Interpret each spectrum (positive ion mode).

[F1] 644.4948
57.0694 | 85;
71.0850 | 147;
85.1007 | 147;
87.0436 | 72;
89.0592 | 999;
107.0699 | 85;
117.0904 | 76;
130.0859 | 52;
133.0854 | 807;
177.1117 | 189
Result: Tentatively CCCCCCCCCCCCOCCOCCOCCOCCOCCOCCOCCOCCOCCOCCO or a related isomer (C32H66O11, [M+NH4]+). Estimated probability 0.53. tR 11.1 min.
Possible structures for C32H66O11 [M+NH4]+ (probability): CCCCCCCCCCCCOCCOCCOCCOCCOCCOCCOCCOCCOCCOCCO, p=0.53 | other, p=0.47
Fragment ions: m/z 57.0694 C4H9+ | m/z 71.0850 C5H11+ | m/z 85.1007 C6H13+ | m/z 87.0436 C4H7O2+ | m/z 89.0592 C4H9O2+ | m/z 107.0699 C4H11O3+ | m/z 117.0904 C6H13O2+ | m/z 133.0854 C6H13O3+ | m/z 177.1117 C8H17O4+

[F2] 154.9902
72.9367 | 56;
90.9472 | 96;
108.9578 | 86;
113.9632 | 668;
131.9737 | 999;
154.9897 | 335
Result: Likely inorganic or metal-containing ion. Estimated probability 0.80. tR 14.0 min.

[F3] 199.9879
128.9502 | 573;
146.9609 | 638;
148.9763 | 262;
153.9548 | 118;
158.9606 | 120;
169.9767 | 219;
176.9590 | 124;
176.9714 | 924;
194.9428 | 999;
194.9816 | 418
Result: Likely inorganic or metal-containing ion. Estimated probability 0.80. tR 14.1 min.

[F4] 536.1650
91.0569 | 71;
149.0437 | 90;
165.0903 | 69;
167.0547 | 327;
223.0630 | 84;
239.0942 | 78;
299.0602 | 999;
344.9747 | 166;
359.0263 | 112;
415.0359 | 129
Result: Likely siloxane background ion. Estimated probability 0.95. tR 12.7 min.

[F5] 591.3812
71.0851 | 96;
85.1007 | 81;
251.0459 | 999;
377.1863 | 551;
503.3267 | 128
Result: Ranked ion formulas (unconfirmed): C34H56O6P+, score 0.55. Top candidate: [M+H]+ of C34H55O6P. If C34H56O6P+: main product ions: 503.3267 C30H48O4P+, 377.1863 C21H30O4P+, 251.0459 C12H12O4P+, 85.1007 C6H13+, 71.0851 C5H11+. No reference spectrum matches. tR 11.5 min.

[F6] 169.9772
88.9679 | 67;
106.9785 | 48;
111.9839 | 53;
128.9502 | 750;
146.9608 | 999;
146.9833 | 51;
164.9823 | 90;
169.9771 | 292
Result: Likely inorganic or metal-containing ion. Estimated probability 0.80. tR 14.2 min.

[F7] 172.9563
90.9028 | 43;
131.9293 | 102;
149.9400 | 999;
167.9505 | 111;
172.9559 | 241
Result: Likely inorganic or metal-containing ion. Estimated probability 0.80. tR 14.1 min.

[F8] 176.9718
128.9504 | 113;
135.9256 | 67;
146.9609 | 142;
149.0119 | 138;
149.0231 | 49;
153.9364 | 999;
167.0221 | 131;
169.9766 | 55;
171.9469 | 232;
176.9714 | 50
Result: Likely inorganic or metal-containing ion. Estimated probability 0.80. tR 14.1 min.

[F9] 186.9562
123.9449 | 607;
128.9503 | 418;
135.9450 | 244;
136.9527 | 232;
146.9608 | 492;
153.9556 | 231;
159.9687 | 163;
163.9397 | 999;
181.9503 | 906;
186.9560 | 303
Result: Likely inorganic or metal-containing ion. Estimated probability 0.80. tR 14.1 min.

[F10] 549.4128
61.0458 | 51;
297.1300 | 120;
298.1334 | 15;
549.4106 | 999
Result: Ion formula probably C31H58NaO6+. A better scan would help confirm this. Estimated probability 0.87. tR 11.9 min.
Fragment ions: m/z 297.1300 C13H22NaO6+ | m/z 549.4106 C31H58NaO6+ precursor

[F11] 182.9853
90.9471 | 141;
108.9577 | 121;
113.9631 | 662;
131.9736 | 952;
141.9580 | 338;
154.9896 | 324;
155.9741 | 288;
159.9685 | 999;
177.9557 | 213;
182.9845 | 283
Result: Likely inorganic or metal-containing ion. Estimated probability 0.80. tR 14.0 min.

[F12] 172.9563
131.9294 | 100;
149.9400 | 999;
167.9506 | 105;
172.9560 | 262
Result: Likely inorganic or metal-containing ion. Estimated probability 0.80. tR 14.0 min.

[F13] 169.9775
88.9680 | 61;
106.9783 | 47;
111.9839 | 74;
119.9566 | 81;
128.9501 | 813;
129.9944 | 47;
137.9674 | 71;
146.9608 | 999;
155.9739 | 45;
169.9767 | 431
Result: Likely inorganic or metal-containing ion. Estimated probability 0.80. tR 14.0 min.

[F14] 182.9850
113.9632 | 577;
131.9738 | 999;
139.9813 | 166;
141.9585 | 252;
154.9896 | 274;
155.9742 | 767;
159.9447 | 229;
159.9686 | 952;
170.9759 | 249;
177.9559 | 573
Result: Likely inorganic or metal-containing ion. Estimated probability 0.80. tR 14.2 min.

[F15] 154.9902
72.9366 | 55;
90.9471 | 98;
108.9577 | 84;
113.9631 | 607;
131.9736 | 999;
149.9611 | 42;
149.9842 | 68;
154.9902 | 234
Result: Likely inorganic or metal-containing ion. Estimated probability 0.80. tR 14.2 min.

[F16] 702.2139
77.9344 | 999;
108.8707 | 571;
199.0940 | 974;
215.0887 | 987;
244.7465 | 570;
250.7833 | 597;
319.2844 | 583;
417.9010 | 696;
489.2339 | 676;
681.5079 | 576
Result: Likely siloxane background ion. A better scan would help confirm this. Estimated probability 0.93. tR 11.3 min.

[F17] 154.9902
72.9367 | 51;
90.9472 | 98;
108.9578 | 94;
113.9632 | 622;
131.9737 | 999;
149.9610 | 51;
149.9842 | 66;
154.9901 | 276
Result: Likely inorganic or metal-containing ion. Estimated probability 0.80. tR 14.2 min.

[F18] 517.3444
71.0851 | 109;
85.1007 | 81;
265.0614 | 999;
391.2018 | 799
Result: Ion formula probably C31H50O4P+. Estimated probability 0.88. tR 12.0 min.
Fragment ions: m/z 71.0851 C5H11+ | m/z 85.1007 C6H13+ | m/z 265.0614 C13H14O4P+ | m/z 391.2018 C22H32O4P+

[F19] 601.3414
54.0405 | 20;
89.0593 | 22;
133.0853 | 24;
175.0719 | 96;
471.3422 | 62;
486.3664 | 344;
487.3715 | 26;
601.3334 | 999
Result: Fragments with one fitting formula: 133.0853 C6H13O3+, 89.0593 C4H9O2+. No confident formula. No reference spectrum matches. tR 12.7 min.

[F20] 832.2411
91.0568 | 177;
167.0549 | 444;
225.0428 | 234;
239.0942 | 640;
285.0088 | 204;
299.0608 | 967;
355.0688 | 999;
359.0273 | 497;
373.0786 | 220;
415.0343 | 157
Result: Likely siloxane background ion. Estimated probability 0.95. tR 13.5 min.

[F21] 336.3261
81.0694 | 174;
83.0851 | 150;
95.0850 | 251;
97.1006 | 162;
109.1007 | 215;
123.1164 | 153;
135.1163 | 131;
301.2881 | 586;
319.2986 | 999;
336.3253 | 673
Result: Ion formula C22H42NO+; adduct and structure open. Estimated probability 0.99. tR 11.4 min.
Fragment ions: m/z 81.0694 C6H9+ | m/z 83.0851 C6H11+ | m/z 95.0850 C7H11+ | m/z 97.1006 C7H13+ | m/z 109.1007 C8H13+ | m/z 123.1164 C9H15+ | m/z 135.1163 C10H15+ | m/z 301.2881 C22H37+ (H2O + NH3 lost) | m/z 319.2986 C22H39O+ (NH3 lost) | m/z 336.3253 C22H42NO+ precursor

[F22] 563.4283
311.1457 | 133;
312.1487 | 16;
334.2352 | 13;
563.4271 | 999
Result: Ion formula probably C32H60NaO6+. A better scan would help confirm this. Estimated probability 0.78. tR 12.7 min.
Fragment ions: m/z 311.1457 C14H24NaO6+ | m/z 563.4271 C32H60NaO6+ precursor

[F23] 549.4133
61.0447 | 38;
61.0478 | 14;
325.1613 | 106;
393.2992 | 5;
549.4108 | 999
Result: Ion formula probably C31H58NaO6+. A better scan would help confirm this. Estimated probability 0.80. tR 12.2 min.
Fragment ions: m/z 325.1613 C15H26NaO6+ | m/z 393.2992 C24H41O4+ | m/z 549.4108 C31H58NaO6+ precursor

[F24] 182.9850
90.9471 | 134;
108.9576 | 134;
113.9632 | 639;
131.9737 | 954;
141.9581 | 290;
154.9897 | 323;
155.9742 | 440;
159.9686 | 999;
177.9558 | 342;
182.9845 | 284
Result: Likely inorganic or metal-containing ion. Estimated probability 0.80. tR 14.0 min.

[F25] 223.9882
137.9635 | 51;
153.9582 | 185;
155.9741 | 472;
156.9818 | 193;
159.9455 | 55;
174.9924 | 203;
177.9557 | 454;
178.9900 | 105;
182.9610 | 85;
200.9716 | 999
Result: Likely inorganic or metal-containing ion. Estimated probability 0.80. tR 14.0 min.

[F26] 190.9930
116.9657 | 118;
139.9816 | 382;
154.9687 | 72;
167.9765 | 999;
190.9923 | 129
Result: Likely inorganic or metal-containing ion. Estimated probability 0.80. tR 14.2 min.

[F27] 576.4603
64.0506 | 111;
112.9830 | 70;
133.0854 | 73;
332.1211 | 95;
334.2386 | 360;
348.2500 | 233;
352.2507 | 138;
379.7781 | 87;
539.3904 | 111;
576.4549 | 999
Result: Ion formula C33H63NNaO5+; adduct and structure open. A better scan would help confirm this. tR 13.3 min.

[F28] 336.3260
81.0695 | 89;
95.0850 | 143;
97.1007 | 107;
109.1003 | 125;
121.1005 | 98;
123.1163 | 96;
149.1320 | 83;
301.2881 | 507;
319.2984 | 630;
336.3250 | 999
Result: Ion formula C22H42NO+; adduct and structure open. Estimated probability 0.99. tR 11.3 min.
Fragment ions: m/z 81.0695 C6H9+ | m/z 95.0850 C7H11+ | m/z 97.1007 C7H13+ | m/z 109.1003 C8H13+ | m/z 121.1005 C9H13+ | m/z 123.1163 C9H15+ | m/z 149.1320 C11H17+ | m/z 301.2881 C22H37+ (H2O + NH3 lost) | m/z 319.2984 C22H39O+ (NH3 lost) | m/z 336.3250 C22H42NO+ precursor

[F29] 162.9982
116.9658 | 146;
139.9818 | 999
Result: Likely inorganic or metal-containing ion. Estimated probability 0.80. tR 14.1 min.

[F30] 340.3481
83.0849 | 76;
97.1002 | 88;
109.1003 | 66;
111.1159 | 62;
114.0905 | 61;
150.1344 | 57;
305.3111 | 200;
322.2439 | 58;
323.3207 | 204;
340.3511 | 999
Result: Ion formula C22H44NO+; adduct and structure open. The selected precursor is its M+2 isotope peak. tR 11.5 min.

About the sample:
Source given for the study: environmental samples
Instrument: LTQ Orbitrap Elite
Study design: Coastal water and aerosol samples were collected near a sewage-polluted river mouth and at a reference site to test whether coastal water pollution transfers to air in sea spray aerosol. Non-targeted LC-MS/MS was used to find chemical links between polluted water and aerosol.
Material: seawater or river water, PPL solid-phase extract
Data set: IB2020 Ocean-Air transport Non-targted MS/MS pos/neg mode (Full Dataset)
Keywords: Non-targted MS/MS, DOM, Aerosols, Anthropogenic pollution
